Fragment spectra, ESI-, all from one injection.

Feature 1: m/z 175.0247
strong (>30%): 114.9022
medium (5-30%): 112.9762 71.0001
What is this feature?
Tentative composition C6H7O6-. A better scan would help confirm this. Much of the strong signal is not assigned to this ion. Retention 18.1 min. Collision energy 35.

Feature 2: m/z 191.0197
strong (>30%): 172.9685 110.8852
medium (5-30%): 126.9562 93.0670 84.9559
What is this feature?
Tentative composition C6H7O7-. A better scan would help confirm this. Much of the strong signal is not assigned to this ion. The spectrum may be mixed. Retention 18.6 min. Collision energy 35.

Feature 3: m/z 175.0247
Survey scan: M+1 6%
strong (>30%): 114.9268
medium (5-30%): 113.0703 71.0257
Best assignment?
Likely inorganic or metal-containing ion. A better scan would help confirm this. Confidence 0.78. Retention 18.5 min. Collision energy 35.

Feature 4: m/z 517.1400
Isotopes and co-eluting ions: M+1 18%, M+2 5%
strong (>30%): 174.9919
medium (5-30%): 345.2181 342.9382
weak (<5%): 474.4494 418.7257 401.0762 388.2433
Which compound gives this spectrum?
Tentative composition C18H29O17-. A better scan would help confirm this. Much of the strong signal is not assigned to this ion. Retention 18.4 min. Collision energy 35.

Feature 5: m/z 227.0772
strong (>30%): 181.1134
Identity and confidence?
Tentative composition C7H15O8-. Another ion of the same compound would help confirm this. Much of the strong signal is not assigned to this ion. The spectrum may be mixed. Retention 18.0 min. Collision energy 35.

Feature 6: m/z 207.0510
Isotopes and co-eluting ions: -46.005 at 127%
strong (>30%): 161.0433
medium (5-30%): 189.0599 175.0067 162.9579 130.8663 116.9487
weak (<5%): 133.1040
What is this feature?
Tentative composition C7H11O7-. Retention 18.2 min. Collision energy 35.

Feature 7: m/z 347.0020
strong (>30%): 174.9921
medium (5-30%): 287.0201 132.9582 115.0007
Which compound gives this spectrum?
Likely inorganic or metal-containing ion. A better scan would help confirm this. Confidence 0.78. Retention 18.8 min. Collision energy 35.

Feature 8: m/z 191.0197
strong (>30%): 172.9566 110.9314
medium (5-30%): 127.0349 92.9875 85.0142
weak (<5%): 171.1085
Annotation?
Tentative composition C6H7O7-. A better scan would help confirm this. Much of the strong signal is not assigned to this ion. The spectrum may be mixed. Retention 19.0 min. Collision energy 35.

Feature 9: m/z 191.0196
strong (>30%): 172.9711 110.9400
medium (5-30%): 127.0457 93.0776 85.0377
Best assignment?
Tentative composition C6H7O7-. A better scan would help confirm this. Much of the strong signal is not assigned to this ion. The spectrum may be mixed. Retention 18.2 min. Collision energy 35.

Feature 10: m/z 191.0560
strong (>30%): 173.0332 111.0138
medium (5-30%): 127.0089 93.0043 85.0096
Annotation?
Tentative composition C7H11O6-. Much of the strong signal is not assigned to this ion. The spectrum may be mixed. Retention 18.5 min. Collision energy 35.

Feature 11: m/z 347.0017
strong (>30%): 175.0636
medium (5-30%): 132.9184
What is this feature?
Likely inorganic or metal-containing ion. A better scan would help confirm this. Confidence 0.78. Retention 18.2 min. Collision energy 35.

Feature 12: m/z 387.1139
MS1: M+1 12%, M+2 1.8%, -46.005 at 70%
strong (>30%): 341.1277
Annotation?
Tentative composition C13H23O13-. A better scan would help confirm this. Much of the strong signal is not assigned to this ion. Retention 19.0 min. Collision energy 35.

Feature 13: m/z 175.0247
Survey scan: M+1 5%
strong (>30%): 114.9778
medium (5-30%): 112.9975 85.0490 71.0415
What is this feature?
Tentative composition C6H7O6-. Much of the strong signal is not assigned to this ion. Retention 19.0 min. Collision energy 35.

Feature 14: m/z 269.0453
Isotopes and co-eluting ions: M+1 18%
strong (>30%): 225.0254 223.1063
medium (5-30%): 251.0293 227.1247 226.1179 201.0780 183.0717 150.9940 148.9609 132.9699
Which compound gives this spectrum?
The ion is C15H9O5-. A better scan would help confirm this. Much of the strong signal is not assigned to this ion. Retention 18.4 min. Collision energy 35.

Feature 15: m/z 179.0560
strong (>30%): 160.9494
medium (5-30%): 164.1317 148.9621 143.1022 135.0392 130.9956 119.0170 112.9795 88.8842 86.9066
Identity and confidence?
Tentative composition C6H11O6-. Much of the strong signal is not assigned to this ion. The spectrum may be mixed. Retention 18.7 min. Collision energy 35.

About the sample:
Listed for the study as a whole: Petroselinum crispum, blank sample
Mass spectrometer: LTQ-FT (Thermo Fisher Scientific)
This injection: organism: Petroselinum crispum; treatment: greenhouse grown; tissue: shoot; cultivar: Paramount
Title: LC-MS analysis of parsley
